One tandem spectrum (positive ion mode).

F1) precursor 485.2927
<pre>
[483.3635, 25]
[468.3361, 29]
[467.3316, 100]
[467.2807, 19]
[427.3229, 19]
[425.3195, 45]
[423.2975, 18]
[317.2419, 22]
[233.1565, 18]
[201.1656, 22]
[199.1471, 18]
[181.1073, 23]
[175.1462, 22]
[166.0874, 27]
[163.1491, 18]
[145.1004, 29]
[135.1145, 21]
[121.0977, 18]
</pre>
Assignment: Ion formula probably C29H41O6+. A better scan would help confirm this. Some main peaks are unassigned, so the spectrum may be mixed. Retention time: 8.9 min.

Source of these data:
The study covers: Homo sapiens, Rattus norvegicus
Acquired on: maXis
Preparation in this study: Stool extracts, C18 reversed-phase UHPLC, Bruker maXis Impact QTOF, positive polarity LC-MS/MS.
Material: stool
Method: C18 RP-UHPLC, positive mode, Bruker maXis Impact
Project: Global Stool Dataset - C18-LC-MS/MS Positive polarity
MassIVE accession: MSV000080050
